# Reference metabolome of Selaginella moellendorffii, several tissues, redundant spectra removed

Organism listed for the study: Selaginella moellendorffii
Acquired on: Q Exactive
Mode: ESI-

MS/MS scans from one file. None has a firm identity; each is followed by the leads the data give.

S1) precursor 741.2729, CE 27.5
135.045 3
249.124 100
411.177 30 C31H23O-
Call: Best ion formula, uncertain: C40H43Cl2N6O4-. Confidence 0.60.

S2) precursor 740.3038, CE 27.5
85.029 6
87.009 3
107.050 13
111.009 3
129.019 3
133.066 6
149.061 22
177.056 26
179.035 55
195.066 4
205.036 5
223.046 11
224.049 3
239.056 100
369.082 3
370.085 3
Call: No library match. Formula candidates: C37H46N3O13- (score 0.20, explains 100%). By mass alone: 107.050 C7H7O-, 85.029 C4H5O2-.

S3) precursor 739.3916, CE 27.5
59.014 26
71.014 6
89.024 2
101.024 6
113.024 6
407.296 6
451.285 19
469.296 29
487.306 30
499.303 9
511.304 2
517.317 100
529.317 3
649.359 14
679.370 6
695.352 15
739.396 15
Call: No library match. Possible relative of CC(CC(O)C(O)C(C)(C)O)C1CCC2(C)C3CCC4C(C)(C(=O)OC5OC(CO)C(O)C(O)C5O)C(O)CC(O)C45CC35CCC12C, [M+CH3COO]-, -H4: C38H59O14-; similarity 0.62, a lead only. No formula scored well. By mass alone: 113.024 C5H5O3-, 101.024 C4H5O3-, 71.014 C3H3O2-, 59.014 C2H3O2-.

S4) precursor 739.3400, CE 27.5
59.014 100 C2H3O2-
71.014 11 C3H3O2-
73.029 5 C3H5O2-
85.029 7 C4H5O2-
96.960 4
101.024 14 C4H5O3-
113.024 9 C5H5O3-
161.045 4 C6H9O5-
277.165 7
289.165 4
319.176 10 C15H27O7-
331.176 11 C16H27O7-
Call: Best ion formula, uncertain: C33H55O18-. Confidence 0.78.

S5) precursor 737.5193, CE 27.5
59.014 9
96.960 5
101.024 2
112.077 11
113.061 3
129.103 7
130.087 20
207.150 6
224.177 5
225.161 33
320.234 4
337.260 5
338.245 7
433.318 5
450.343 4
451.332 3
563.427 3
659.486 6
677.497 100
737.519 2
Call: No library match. No formula scored well. Neutral losses: C2H4O2 to 677.497. By mass alone: 130.087 C6H12NO2-, 129.103 C6H13N2O-, 112.077 C6H10NO-, 59.014 C2H3O2-.

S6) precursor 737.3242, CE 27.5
59.014 100 C2H3O2-
71.014 18 C3H3O2-
73.029 33 C3H5O2-
83.014 5 C4H3O2-
85.029 7 C4H5O2-
89.024 9 C3H5O3-
101.024 34 C4H5O3-
113.024 13 C5H5O3-
161.045 7 C6H9O5-
221.065 5
277.165 7
319.176 13 C15H27O7-
693.311 2
Call: Best ion formula, uncertain: C33H53O18-. Confidence 0.79.

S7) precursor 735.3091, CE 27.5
59.014 31 C2H3O2-
71.014 25 C3H3O2-
72.993 3
73.029 12 C3H5O2-
75.009 15 C2H3O3-
85.029 23 C4H5O2-
87.009 9 C3H3O3-
89.024 6 C3H5O3-
95.014 6 C5H3O2-
99.008 11 C4H3O3-
101.024 14 C4H5O3-
113.024 26 C5H5O3-
173.045 3
183.102 5 C10H15O3-
249.186 3
293.212 10
295.228 3
311.222 5
515.287 3
605.310 2
691.319 100 C32H51O16- loss of CO2
Call: Best ion formula, uncertain: C33H51O18-. Confidence 0.73.

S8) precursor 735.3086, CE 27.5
56.935 2
59.014 54 C2H3O2-
61.029 3
69.086 3
71.014 17 C3H3O2-
75.009 16 C2H3O3-
85.029 26 C4H5O2-
87.009 4
87.038 3
95.014 3
99.009 6 C4H3O3-
101.024 14 C4H5O3-
113.024 26 C5H5O3-
113.072 3
114.967 3
128.088 3
129.067 4
133.930 3
164.072 4
250.124 6
515.287 6 C26H43O10-
691.319 100 C32H51O16- loss of CO2
Call: Best ion formula, uncertain: C33H51O18-. Confidence 0.73.

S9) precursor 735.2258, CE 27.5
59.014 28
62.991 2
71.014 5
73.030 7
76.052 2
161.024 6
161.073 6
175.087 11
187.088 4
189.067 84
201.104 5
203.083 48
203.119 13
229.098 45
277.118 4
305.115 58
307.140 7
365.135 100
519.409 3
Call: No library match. Formula candidates: C33H39N2O17- (score 0.39, explains 89%). By mass alone: 73.030 C3H5O2-, 59.014 C2H3O2-.

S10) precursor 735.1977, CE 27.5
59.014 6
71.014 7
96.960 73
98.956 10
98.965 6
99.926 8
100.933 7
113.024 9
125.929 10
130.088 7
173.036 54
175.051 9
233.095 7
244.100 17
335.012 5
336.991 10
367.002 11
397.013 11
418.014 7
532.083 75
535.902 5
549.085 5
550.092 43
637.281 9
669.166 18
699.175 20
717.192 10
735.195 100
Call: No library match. No formula scored well. By mass alone: 130.088 C6H12NO2-, 71.014 C3H3O2-, 59.014 C2H3O2-.

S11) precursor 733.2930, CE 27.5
59.014 100 C2H3O2-
71.014 40 C3H3O2-
73.029 13 C3H5O2-
75.008 8 C2H3O3-
83.014 2
85.029 20 C4H5O2-
87.009 4 C3H3O3-
89.024 21 C3H5O3-
95.014 3
96.960 23
99.009 2
101.024 24 C4H5O3-
113.024 42 C5H5O3-
119.035 4
161.045 2
198.240 2
525.270 19
543.280 24
561.299 2
585.290 38
603.301 19 C29H47O13-
645.312 9 C31H49O14- loss of C2O4
670.645 2
689.300 13
Call: Best ion formula, uncertain: C33H49O18-. Confidence 0.77.

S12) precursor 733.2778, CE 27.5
59.014 40 C2H3O2-
71.014 50 C3H3O2-
73.029 13 C3H5O2-
83.014 2
85.030 12 C4H5O2-
87.009 4 C3H3O3-
89.024 47 C3H5O3-
95.014 2
97.029 4 C5H5O2-
99.009 2 C4H3O3-
101.024 60 C4H5O3-
113.024 24 C5H5O3-
119.035 15 C4H7O4-
125.024 13 C6H5O3-
127.080 2
131.035 10 C5H7O4-
143.035 3 C6H7O4-
147.971 2
156.933 2
161.046 18 C6H9O5-
179.056 9 C6H11O6-
210.061 2
221.067 14 C8H13O7-
245.068 2
383.121 2 C14H23O12-
409.170 2
733.277 100 C29H49O21- (precursor)
Call: Ion C29H49O21-, likely [M-H]- of C29H50O21; structure open. Confidence 0.82.
Chance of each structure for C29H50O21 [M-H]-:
Starch acetate, COC1C(CO)OC(OCC2OC(OC3C(CO)OC(C)C(O)C3O)C(O)C(O)C2OC2OC(CO)C(OC)C(O)C2OC(C)=O)C(O)C1O, p=0.14
OCC1OC(O)C(O)CC1OC1OC(COC2CC(O)C(O)C(COC3OC(COC4OCC(O)CC4O)C(O)CC3O)O2)C(O)C(O)C1O, p=0.04
none of these, p=0.82

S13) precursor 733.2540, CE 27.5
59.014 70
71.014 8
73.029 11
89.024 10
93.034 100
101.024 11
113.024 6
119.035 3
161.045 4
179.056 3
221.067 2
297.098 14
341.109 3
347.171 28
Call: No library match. Formula candidates: C32H45O19- (score 0.27, explains 95%); C27H45N2O21- (score 0.09, explains 95%). By mass alone: 113.024 C5H5O3-, 101.024 C4H5O3-, 93.034 C6H5O-, 89.024 C3H5O3-, 73.029 C3H5O2-, 71.014 C3H3O2-, 59.014 C2H3O2-.

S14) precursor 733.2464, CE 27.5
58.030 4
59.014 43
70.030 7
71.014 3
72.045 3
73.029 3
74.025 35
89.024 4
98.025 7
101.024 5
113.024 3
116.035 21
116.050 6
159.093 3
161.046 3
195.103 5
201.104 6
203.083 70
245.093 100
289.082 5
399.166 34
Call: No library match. Formula candidates: C34H41N2O16- (score 0.57, explains 93%). The first would be C34H42N2O16 as [M-H]-. If C34H41N2O16-: fragment formulas: 399.166 C19H27O9-, 245.093 C13H13N2O3-, 203.083 C11H11N2O2-, 201.104 C12H13N2O-, 195.103 C11H15O3-, 116.050 C8H6N-, 116.035 C4H6NO3-, 101.024 C4H5O3-, 98.025 C4H4NO2-, 74.025 C2H4NO2-, 70.030 C3H4NO-, 59.014 C2H3O2-, 58.030 C2H4NO-.

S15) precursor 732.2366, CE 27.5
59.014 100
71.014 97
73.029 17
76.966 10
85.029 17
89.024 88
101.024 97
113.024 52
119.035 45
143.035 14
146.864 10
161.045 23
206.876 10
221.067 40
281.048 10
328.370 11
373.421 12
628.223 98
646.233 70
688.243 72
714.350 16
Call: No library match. Formula candidates: C31H42NO19- (score 0.89, explains 75%). If C31H42NO19-: assigned ions: 221.067 C8H13O7-, 161.045 C6H9O5-, 143.035 C6H7O4-, 119.035 C4H7O4-, 113.024 C5H5O3-, 101.024 C4H5O3-, 89.024 C3H5O3-, 85.029 C4H5O2-, 73.029 C3H5O2-, 71.014 C3H3O2-, 59.014 C2H3O2-.

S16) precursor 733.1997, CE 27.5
109.029 20 C6H5O2-
145.030 2
147.045 63 C9H7O2-
157.029 2
159.045 27 C10H7O2-
175.039 5
185.025 6
203.035 5 C11H7O4-
213.076 5 C10H13O5-
229.014 58
249.055 4
267.066 25 C16H11O4-
269.082 24 C16H13O4-
277.050 20 C17H9O4-
293.045 5 C17H9O5-
294.054 2
295.061 49 C17H11O5-
339.051 100 C18H11O7-
475.122 2
519.114 59 C24H23O13-
Call: Best ion formula, uncertain: C34H37O18-. Confidence 0.58.

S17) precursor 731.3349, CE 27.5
59.014 23 C2H3O2-
71.014 26 C3H3O2-
73.029 8 C3H5O2-
74.025 2
79.027 2
85.029 5 C4H5O2-
89.024 17 C3H5O3-
99.009 3 C4H3O3-
101.024 28 C4H5O3-
113.024 9 C5H5O3-
119.035 5 C4H7O4-
121.029 15 C7H5O2-
125.024 4 C6H5O3-
131.034 3
161.046 9 C6H9O5-
179.055 2
197.045 5 C9H9O5-
203.082 9
209.045 5 C10H9O5-
227.165 5
228.003 3
245.093 13
245.175 12
375.999 2
389.217 13
407.228 34 C19H35O9-
610.081 3
731.336 100 C31H55O19- (precursor)
Call: Best ion formula, uncertain: C31H55O19-. Confidence 0.67.

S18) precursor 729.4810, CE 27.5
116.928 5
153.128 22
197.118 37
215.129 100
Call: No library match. Formula candidates: C40H65N4O8- (score 0.12, explains 87%). By mass alone: 153.128 C10H17O-.

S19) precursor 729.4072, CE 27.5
59.014 100 C2H3O2-
71.014 12 C3H3O2-
73.029 5 C3H5O2-
85.029 7 C4H5O2-
89.024 2
99.008 4
101.024 11 C4H5O3-
113.024 9 C5H5O3-
159.029 2
161.045 6 C6H9O5-
315.181 6 C16H27O6-
327.215 5
357.192 27 C18H29O7-
Call: Ion C37H61O14-, likely [M+HCOO]- of C36H60O12; structure open. Confidence 0.78.
